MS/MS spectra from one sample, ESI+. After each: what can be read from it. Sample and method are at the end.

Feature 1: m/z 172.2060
172.2058, 100 <C11H26N+ (precursor)> / 128.1434, 28 <C8H18N+> / 111.0443, 10 / 155.0702, 10 / 129.0547, 6 / 88.1126, 5 <C5H14N+> / 101.0600, 5 / 83.0861, 5 <C6H11+> / 83.0497, 5 / 116.1437, 4 <C7H18N+> / 130.1591, 2 <C8H20N+> / 113.1089, 2 / 100.1125, 2 <C6H14N+> / 133.0636, 2 / 89.0715, 1 / 114.0917, 1 / 127.0768, 1 / 92.0382, 1
Likely formula C11H25N ([M+H]+, ion C11H26N+). Class: Organonitrogen compounds. This scan alone may not settle the call. Retention time: 652 s.

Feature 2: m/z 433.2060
155.0701, 100 / 433.2062, 32 <C20H33O10+ (precursor)> / 173.0806, 21 / 217.1067, 16 <C10H17O5+> / 111.0442, 15 <C6H7O2+> / 156.0734, 10 / 389.1798, 8 <C18H29O9+> / 83.0496, 7 <C5H7O+> / 127.0753, 5 <C7H11O2+> / 129.0546, 4 <C6H9O3+> / 199.0963, 2 / 113.0598, 2 / 174.0840, 2 / 390.1834, 2 / 101.0600, 2 / 345.1539, 2 / 261.1328, 2 / 218.1098, 2
[M+H]+ of C20H32O10; best candidate, uncertain: 1,4,7,14,17,20-hexaoxacyclohexacosane-8,13,21,26-tetrone, O=C1CCCCC(=O)OCCOCCOC(=O)CCCCC(=O)OCCOCCO1. Class: Carboxylic acids and derivatives. Retention time: 651 s.
Possible structures for C20H32O10 [M+H]+ (probability): 67% 1,4,7,14,17,20-hexaoxacyclohexacosane-8,13,21,26-tetrone, O=C1CCCCC(=O)OCCOCCOC(=O)CCCCC(=O)OCCOCCO1; 33% other

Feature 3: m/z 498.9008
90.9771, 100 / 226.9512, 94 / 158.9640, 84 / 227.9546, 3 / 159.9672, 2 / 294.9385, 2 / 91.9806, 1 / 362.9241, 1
Likely salt cluster ion: C7H3O10F6Na6+. Retention time: 650 s.

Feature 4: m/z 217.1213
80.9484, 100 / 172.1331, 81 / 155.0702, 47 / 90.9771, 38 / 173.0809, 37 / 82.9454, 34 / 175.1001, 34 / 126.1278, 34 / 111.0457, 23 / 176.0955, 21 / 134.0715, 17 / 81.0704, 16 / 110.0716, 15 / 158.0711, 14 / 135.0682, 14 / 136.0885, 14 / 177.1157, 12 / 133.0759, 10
Ion formula probably C10H13N6+. This scan alone may not settle the call. Some main peaks are unassigned, so the spectrum may be mixed. Retention time: 648 s.

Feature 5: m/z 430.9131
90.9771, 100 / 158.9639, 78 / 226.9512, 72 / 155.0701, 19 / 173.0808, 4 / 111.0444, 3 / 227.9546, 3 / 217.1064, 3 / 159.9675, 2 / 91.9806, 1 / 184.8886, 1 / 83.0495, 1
Likely inorganic or metal-containing ion. Retention time: 651 s.

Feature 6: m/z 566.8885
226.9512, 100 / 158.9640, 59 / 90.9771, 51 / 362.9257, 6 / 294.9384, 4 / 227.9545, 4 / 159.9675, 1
Likely inorganic or metal-containing ion. Retention time: 650 s.

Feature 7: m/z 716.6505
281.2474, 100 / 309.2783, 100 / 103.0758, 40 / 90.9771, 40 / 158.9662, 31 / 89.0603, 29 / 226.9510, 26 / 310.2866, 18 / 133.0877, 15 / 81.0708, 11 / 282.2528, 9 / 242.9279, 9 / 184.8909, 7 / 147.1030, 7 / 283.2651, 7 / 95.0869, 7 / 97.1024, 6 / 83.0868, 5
Fragments with one fitting formula: 97.1024 C7H13+, 95.0869 C7H11+, 89.0603 C4H9O2+, 83.0868 C6H11+, 81.0708 C6H9+. Formula: undetermined. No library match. Retention time: 650 s.

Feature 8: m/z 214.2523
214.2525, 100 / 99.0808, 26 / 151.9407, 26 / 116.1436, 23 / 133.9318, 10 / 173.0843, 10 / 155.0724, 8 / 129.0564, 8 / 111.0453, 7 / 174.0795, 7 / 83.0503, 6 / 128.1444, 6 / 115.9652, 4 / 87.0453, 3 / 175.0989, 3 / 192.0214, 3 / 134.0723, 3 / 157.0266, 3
Ion formula probably C14H32N+. Retention time: 652 s.

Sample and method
Organism: Homo sapiens
Instrument: Q Exactive
Preparation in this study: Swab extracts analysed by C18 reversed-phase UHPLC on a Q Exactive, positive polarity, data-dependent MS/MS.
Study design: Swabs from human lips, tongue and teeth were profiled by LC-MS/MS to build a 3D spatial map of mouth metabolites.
Method: C18 RP-UHPLC, Q Exactive, positive mode
Material: mouth swab
Title: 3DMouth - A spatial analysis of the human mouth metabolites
